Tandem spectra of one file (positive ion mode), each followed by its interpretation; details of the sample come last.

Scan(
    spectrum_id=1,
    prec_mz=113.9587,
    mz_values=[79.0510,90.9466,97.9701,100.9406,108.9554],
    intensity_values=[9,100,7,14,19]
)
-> Reads as inorganic or metal-containing ion. Confidence 0.80. Observed at 760 s.

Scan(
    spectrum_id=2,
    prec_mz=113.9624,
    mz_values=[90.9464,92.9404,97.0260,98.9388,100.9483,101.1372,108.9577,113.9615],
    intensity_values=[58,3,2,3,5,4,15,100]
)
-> Reads as inorganic or metal-containing ion. Confidence 0.80. Observed at 743 s.

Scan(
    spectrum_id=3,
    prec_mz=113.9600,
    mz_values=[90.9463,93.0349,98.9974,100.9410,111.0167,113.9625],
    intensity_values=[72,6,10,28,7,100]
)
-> Reads as inorganic or metal-containing ion. A better scan would help confirm this. Confidence 0.77. Observed at 781 s.

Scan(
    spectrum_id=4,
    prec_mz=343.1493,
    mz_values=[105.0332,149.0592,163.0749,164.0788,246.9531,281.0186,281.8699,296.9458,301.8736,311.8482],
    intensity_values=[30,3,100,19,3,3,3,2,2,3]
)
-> Formula candidates: C15H23N2O7+, score 0.14. Observed at 752 s.

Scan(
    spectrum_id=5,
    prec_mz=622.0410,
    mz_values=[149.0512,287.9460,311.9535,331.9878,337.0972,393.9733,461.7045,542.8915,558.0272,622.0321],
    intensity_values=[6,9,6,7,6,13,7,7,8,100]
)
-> Reads as inorganic or metal-containing ion. Confidence 0.65. Observed at 735 s.

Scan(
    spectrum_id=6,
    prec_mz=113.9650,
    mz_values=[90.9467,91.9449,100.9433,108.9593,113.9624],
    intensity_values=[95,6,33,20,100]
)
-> Reads as iron adduct ion (FeC2H4NO+). Confidence 0.96. Observed at 757 s.

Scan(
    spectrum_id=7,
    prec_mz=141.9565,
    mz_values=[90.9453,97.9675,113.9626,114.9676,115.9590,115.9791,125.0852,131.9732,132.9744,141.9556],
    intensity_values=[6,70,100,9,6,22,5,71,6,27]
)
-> Reads as inorganic or metal-containing ion. Confidence 0.80. Observed at 740 s.

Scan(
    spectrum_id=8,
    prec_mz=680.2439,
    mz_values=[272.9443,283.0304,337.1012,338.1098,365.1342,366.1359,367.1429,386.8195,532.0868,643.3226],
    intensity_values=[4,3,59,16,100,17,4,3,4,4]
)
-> Best ion formula, uncertain: C35H35N8O5S+. What was isolated is the M+1 isotope of that ion. Confidence 0.57. Observed at 778 s.

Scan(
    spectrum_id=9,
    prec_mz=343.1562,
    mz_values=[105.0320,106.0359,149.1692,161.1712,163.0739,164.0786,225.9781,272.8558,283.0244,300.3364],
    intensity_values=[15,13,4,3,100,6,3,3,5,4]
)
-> Best ion formula, uncertain: C20H23O5+. A better scan would help confirm this. Observed at 772 s.

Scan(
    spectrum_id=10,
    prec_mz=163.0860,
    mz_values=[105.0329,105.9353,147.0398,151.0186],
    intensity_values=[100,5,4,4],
    annotation=["C7H5O+ (C2H6N2 lost)","","",""]
)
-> Likely formula C9H10N2O ([M+H]+, ion C9H11N2O+). Confidence 0.79. Observed at 715 s.

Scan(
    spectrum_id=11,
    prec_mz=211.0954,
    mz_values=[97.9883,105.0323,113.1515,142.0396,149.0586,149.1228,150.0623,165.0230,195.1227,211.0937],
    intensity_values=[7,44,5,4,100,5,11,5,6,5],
    annotation=["","","","","C9H9O2+ (C2H6O2 lost)","","","","","C11H15O4+ precursor"]
)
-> Likely 2-(2-Hydroxyethoxy)ethyl benzoate, O=C(OCCOCCO)c1ccccc1 (C11H14O4, [M+H]+). A better scan would help confirm this. Confidence 0.77. Observed at 769 s.
Structure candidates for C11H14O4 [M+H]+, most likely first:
  2-(2-Hydroxyethoxy)ethyl benzoate, O=C(OCCOCCO)c1ccccc1 (0.77)
  none of these (0.23)

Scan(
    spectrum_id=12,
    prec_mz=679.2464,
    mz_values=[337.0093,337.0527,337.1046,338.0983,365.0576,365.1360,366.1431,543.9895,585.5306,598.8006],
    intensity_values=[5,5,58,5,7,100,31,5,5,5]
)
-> Best ion formula, uncertain: C35H35N8O5S+. A better scan would help confirm this. Confidence 0.73. Observed at 753 s.
Structure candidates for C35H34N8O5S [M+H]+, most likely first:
  [C-]#[N+]C(=Cc1cc2c(s1)-c1ccc(N(C)CCOC(=O)NCc3ccc(COc4nc(N)nc5nc[nH]c45)cc3)cc1C2(C)C)C(=O)OC (0.21)
  COC(=O)C(C#N)=Cc1cc2c(s1)-c1ccc(N(C)CCOC(=O)NCc3ccc(COc4nc(N)nc5nc[nH]c45)cc3)cc1C2(C)C (0.10)
  none of these (0.69)

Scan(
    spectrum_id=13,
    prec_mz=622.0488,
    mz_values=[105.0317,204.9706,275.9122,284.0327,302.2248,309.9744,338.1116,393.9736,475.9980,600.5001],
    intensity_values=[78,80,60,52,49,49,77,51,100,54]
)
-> Reads as inorganic or metal-containing ion. Confidence 0.65. Observed at 767 s.

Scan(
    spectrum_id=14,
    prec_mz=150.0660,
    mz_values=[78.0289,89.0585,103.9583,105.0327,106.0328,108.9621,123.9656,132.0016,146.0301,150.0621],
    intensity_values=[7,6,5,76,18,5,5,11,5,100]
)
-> Ion formula C7H8N3O+; adduct and structure open. A better scan would help confirm this. Observed at 780 s.

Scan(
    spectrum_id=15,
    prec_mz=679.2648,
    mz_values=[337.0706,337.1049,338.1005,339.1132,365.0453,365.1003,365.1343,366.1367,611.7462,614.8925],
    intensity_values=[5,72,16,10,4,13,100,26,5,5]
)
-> Formula candidates: C39H39N2O9+, score 0.08. Observed at 775 s.

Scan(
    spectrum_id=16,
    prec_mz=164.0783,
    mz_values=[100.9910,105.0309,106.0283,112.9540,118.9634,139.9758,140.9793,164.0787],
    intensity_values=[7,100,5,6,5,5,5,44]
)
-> Best ion formula, uncertain: C10H11O2+. What was isolated is the M+1 isotope of that ion. Observed at 780 s.

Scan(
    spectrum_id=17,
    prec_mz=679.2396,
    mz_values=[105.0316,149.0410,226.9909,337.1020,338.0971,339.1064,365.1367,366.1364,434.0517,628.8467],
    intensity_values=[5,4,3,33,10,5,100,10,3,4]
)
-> Best ion formula, uncertain: C35H35N8O5S+. A better scan would help confirm this. Confidence 0.70. Observed at 729 s.
Structure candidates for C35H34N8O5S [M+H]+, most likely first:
  [C-]#[N+]C(=Cc1cc2c(s1)-c1ccc(N(C)CCOC(=O)NCc3ccc(COc4nc(N)nc5nc[nH]c45)cc3)cc1C2(C)C)C(=O)OC (0.19)
  COC(=O)C(C#N)=Cc1cc2c(s1)-c1ccc(N(C)CCOC(=O)NCc3ccc(COc4nc(N)nc5nc[nH]c45)cc3)cc1C2(C)C (0.11)
  none of these (0.70)

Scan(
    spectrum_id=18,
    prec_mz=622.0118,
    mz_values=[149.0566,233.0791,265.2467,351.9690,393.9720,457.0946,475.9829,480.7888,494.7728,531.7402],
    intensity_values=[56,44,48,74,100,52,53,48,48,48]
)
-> Reads as inorganic or metal-containing ion. Confidence 0.65. Observed at 717 s.

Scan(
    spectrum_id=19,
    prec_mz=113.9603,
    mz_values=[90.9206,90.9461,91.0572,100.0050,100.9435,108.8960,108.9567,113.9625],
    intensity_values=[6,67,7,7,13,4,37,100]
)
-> Reads as inorganic or metal-containing ion. Confidence 0.80. Observed at 754 s.

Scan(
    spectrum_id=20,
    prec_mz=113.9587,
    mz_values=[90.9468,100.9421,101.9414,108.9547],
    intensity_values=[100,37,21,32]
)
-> Reads as inorganic or metal-containing ion. Confidence 0.80. Observed at 721 s.

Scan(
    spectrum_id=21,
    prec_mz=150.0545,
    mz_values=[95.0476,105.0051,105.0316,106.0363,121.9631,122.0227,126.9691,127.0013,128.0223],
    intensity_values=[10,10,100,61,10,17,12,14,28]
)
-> Best ion formula, uncertain: C8H8NO2+. A better scan would help confirm this. Observed at 741 s.

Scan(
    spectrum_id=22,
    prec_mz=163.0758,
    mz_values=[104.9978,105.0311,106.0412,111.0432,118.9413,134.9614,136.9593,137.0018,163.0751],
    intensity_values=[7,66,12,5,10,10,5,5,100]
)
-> Best ion formula, uncertain: C10H11O2+. Observed at 778 s.

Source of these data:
Organism: Homo sapiens
Acquired on: maXis
Study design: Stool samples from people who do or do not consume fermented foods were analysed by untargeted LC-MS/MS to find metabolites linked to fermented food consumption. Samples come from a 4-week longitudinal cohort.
Material: feces
Dataset: Danone fermentation study
